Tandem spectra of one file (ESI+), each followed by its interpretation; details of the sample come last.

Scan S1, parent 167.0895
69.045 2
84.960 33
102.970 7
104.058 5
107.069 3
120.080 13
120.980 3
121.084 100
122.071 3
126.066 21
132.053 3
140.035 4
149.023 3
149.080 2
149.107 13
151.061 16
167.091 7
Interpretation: The ion is C9H12NO2+. What was isolated is the M+1 isotope of that ion. Elutes at 0.5 min.

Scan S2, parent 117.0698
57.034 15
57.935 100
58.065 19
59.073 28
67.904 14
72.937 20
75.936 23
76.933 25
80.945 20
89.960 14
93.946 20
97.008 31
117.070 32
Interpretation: Ion formula probably C9H9+. Possibly formed in the source. Much of the strong signal is not assigned to this ion. Elutes at 0.7 min.

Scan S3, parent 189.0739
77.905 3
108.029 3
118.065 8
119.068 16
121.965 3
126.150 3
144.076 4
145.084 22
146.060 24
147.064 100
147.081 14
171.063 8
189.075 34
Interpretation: Likely siloxane background ion. Elutes at 1.0 min.

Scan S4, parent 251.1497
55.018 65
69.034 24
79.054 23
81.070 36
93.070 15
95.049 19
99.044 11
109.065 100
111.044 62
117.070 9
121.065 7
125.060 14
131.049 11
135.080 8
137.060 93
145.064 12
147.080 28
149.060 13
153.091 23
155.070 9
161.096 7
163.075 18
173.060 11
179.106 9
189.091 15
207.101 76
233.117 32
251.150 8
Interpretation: Likely formula C12H18N4O2 ([M+H]+, ion C12H19N4O2+). A better scan would help confirm this. Elutes at 1.0 min.
Candidates for C12H18N4O2 [M+H]+, with the chance of each: 15% N-[4-(diaminomethylideneamino)butyl]-4-hydroxybenzamide, NC(N)=NCCCCNC(=O)c1ccc(O)cc1 | 85% other
Fragment ions: m/z 55.018 C3H3O+ | m/z 69.034 C4H5O+ | m/z 79.054 C6H7+ | m/z 81.070 C6H9+ | m/z 93.070 C7H9+ | m/z 95.049 C6H7O+ | m/z 99.044 C5H7O2+ | m/z 109.065 C7H9O+ | m/z 111.044 C6H7O2+ | m/z 117.070 C9H9+ | m/z 121.065 C8H9O+ | m/z 125.060 C7H9O2+ | m/z 131.049 C9H7O+ | m/z 135.080 C9H11O+ | m/z 137.060 C8H9O2+ | m/z 145.064 C10H9O+ | m/z 147.080 C10H11O+ | m/z 149.060 C9H9O2+ | m/z 153.091 C9H13O2+ | m/z 163.075 C10H11O2+ | m/z 251.150 C12H19N4O2+ precursor

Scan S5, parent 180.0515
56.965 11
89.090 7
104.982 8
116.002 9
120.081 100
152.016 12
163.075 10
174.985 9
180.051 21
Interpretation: Ion formula probably C6H6N5O2+. Possibly formed in the source. Elutes at 1.3 min.

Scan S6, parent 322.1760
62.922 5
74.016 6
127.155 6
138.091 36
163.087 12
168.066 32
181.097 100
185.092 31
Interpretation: Ranked ion formulas (unconfirmed): C16H24N3O4+, score 0.87. Top candidate: [M+H]+ of C16H23N3O4. Under C16H24N3O4+: main product ions: 185.092 C8H13N2O3+, 181.097 C9H13N2O2+, 168.066 C8H10NO3+, 163.087 C9H11N2O+, 138.091 C8H12NO+. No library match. Elutes at 2.1 min.

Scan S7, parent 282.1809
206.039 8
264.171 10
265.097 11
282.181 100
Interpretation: Ion formula probably C14H24N3O3+. Another ion of the same compound would help confirm this. Elutes at 2.4 min.

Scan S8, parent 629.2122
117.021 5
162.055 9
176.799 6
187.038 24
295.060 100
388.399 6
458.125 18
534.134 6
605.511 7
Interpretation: Ranked ion formulas (unconfirmed): C34H33N2O10+, score 0.31. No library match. Elutes at 2.6 min.

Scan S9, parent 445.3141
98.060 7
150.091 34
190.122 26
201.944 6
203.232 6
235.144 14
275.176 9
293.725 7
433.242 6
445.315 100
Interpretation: Fragments with one fitting formula: 150.091 C9H12NO+, 98.060 C5H8NO+. Formula: undetermined. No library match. Elutes at 2.8 min.

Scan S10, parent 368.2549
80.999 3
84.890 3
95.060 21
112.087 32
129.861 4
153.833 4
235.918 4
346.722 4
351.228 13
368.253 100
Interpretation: Mass differences fit NH3 to 351.228. Ranked ion formulas (unconfirmed): C19H34N3O4+, score 0.69. Top candidate: [M+H]+ of C19H33N3O4. Under C19H34N3O4+: main product ions: 351.228 C19H31N2O4+, 112.087 C5H10N3+, 95.060 C5H7N2+. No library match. Elutes at 2.8 min.

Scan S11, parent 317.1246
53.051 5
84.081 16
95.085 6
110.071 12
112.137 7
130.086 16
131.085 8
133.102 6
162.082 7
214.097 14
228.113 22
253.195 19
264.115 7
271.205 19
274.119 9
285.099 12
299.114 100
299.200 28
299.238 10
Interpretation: Ion formula probably C15H17N4O4+. Elutes at 3.0 min.
Fragment ions: m/z 84.081 C5H10N+ | m/z 95.085 C7H11+ | m/z 110.071 C5H8N3+ | m/z 130.086 C6H12NO2+ | m/z 131.085 C10H11+ | m/z 133.102 C10H13+ | m/z 214.097 C12H12N3O+ | m/z 228.113 C13H14N3O+ | m/z 274.119 C14H16N3O3+ | m/z 285.099 C14H13N4O3+ | m/z 299.114 C15H15N4O3+

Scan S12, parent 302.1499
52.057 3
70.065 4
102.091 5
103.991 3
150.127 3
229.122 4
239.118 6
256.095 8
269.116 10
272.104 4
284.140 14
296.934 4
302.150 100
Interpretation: Ion formula probably C16H20N3O3+. Elutes at 3.2 min.
Fragment ions: m/z 70.065 C4H8N+ | m/z 102.091 C5H12NO+ | m/z 150.127 C10H16N+ | m/z 229.122 C15H17O2+ | m/z 239.118 C15H15N2O+ | m/z 269.116 C15H15N3O2+• | m/z 284.140 C16H18N3O2+ | m/z 302.150 C16H20N3O3+ precursor

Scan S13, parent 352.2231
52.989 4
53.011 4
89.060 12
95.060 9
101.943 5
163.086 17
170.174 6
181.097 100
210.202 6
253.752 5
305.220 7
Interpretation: Ion formula probably C18H30N3O4+. Elutes at 3.2 min.
Fragment ions: m/z 95.060 C5H7N2+ | m/z 163.086 C9H11N2O+ | m/z 181.097 C9H13N2O2+

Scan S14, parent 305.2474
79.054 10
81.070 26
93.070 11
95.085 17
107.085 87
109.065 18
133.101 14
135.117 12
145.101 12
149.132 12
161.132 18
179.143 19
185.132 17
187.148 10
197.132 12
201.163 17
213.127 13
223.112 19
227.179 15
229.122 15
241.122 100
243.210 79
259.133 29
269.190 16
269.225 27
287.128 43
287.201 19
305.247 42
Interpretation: The ion is C20H33O2+. Elutes at 3.2 min.
Candidates for C20H32O2 [M+H]+, with the chance of each: 17% Drostanolone, CC1CC2(C)C(CCC3C4CCC(O)C4(C)CCC32)CC1=O | 9% CC1C=CC(O)C2(C)C1CCC1C3CCC(O)C3(C)CCC12 | 5% Epimetendiol, CC12C=CC(O)CC1CCC1C2CCC2(C)C1CCC2(C)O | 69% other
Fragment ions: m/z 79.054 C6H7+ | m/z 81.070 C6H9+ | m/z 93.070 C7H9+ | m/z 95.085 C7H11+ | m/z 107.085 C8H11+ | m/z 109.065 C7H9O+ | m/z 133.101 C10H13+ | m/z 135.117 C10H15+ | m/z 145.101 C11H13+ | m/z 149.132 C11H17+ | m/z 161.132 C12H17+ | m/z 179.143 C12H19O+ | m/z 187.148 C14H19+ | m/z 201.163 C15H21+ | m/z 227.179 C17H23+ | m/z 243.210 C18H27+ | m/z 269.225 C20H29+ | m/z 305.247 C20H33O2+ precursor

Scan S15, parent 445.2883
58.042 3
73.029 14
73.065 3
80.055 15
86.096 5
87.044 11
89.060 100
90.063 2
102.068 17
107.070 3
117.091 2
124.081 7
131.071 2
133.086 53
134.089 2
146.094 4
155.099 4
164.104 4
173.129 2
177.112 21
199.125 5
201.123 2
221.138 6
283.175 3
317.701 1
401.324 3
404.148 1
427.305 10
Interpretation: Fragments with one fitting formula: 133.086 C6H13O3+, 89.060 C4H9O2+, 87.044 C4H7O2+, 73.029 C3H5O2+. Possible markers: 133.086 (polyethylene glycol unit), 89.060 (polyethylene glycol unit). Formula: undetermined. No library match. Elutes at 3.4 min.

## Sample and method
Source given for the study: environmental samples
Acquired on: Q Exactive
Method: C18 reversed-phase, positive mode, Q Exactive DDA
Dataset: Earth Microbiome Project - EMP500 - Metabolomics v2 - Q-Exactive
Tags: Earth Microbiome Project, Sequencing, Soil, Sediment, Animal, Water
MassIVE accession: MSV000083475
